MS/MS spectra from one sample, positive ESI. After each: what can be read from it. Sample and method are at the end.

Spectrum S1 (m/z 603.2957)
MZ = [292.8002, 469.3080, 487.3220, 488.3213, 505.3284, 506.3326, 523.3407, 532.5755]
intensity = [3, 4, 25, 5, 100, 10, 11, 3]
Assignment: Best ion formula, uncertain: C31H48NaO8S+. Confidence 0.79. Elutes at 3.6 min.
Peak formulas, by exact mass: m/z 523.3407 C31H48NaO5+; m/z 505.3284 C31H46NaO4+

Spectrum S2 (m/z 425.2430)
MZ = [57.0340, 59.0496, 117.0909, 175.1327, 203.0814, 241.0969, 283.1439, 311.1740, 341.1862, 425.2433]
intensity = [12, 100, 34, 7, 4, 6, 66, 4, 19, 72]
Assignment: Best ion formula, uncertain: C25H33N2O4+. Confidence 0.76. Elutes at 3.0 min.
Peak formulas, by exact mass: m/z 425.2433 precursor; m/z 341.1862 C20H25N2O3+; m/z 311.1740 C19H23N2O2+; m/z 283.1439 C17H19N2O2+; m/z 241.0969 C14H13N2O2+; m/z 203.0814 C11H11N2O2+; m/z 175.1327 C9H19O3+; m/z 117.0909 C6H13O2+; m/z 59.0496 C3H7O+; m/z 57.0340 C3H5O+

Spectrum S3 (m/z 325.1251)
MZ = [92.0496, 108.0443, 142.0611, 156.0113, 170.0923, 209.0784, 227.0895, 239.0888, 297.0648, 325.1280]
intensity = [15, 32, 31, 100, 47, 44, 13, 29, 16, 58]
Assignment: Small ions: 170.0923 C7H12N3O2+, 142.0611 C5H8N3O2+, 108.0443 C6H6NO+, 92.0496 C6H6N+. Elutes at 2.9 min.

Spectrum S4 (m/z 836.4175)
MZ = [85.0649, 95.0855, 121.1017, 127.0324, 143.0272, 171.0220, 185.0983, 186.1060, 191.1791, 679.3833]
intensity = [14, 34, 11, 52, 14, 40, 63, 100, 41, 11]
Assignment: Small ions: 121.1017 C9H13+, 95.0855 C7H11+, 85.0649 C5H9O+. Elutes at 3.7 min.

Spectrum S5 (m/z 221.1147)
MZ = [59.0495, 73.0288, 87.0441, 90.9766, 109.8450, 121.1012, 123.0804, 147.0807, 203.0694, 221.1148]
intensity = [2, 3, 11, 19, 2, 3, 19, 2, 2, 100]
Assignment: Best ion formula, uncertain: C11H18NaO3+. Another ion of the same compound would help confirm this. Confidence 0.61. Elutes at 2.9 min.
Peak formulas, by exact mass: m/z 221.1148 precursor; m/z 147.0807 C10H11O+; m/z 123.0804 C8H11O+; m/z 121.1012 C9H13+; m/z 87.0441 C4H7O2+; m/z 73.0288 C3H5O2+; m/z 59.0495 C3H7O+

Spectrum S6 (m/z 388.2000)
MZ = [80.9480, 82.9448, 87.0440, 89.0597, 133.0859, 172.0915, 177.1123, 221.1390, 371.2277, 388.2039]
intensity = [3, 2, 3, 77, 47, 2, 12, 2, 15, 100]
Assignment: Small ions: 133.0859 C6H13O3+, 89.0597 C4H9O2+. Commonly read as 133.0859 (polyethylene glycol unit), 89.0597 (polyethylene glycol unit), though other structures fit. Elutes at 3.0 min.

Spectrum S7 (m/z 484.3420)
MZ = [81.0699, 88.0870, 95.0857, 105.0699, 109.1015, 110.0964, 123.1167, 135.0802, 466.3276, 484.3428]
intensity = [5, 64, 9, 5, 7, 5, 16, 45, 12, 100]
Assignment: Best ion formula, uncertain: C30H46NO4+. A better scan would help confirm this. Confidence 0.87. Elutes at 3.5 min.
Peak formulas, by exact mass: m/z 484.3428 precursor; m/z 135.0802 C9H11O+; m/z 123.1167 C9H15+; m/z 110.0964 C7H12N+; m/z 109.1015 C8H13+; m/z 105.0699 C8H9+; m/z 95.0857 C7H11+; m/z 81.0699 C6H9+

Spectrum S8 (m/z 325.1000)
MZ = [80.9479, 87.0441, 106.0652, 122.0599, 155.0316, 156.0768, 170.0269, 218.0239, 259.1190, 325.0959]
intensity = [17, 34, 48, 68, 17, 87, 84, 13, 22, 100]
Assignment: Small ions: 156.0768 C6H10N3O2+, 106.0652 C7H8N+, 87.0441 C4H7O2+. Elutes at 3.0 min.

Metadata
Source given for the study: environmental samples
Acquired on: Q Exactive
Preparation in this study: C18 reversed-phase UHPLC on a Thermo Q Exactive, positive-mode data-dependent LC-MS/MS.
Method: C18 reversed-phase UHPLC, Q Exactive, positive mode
Data set: EMP 500 Metabolomics
Keywords: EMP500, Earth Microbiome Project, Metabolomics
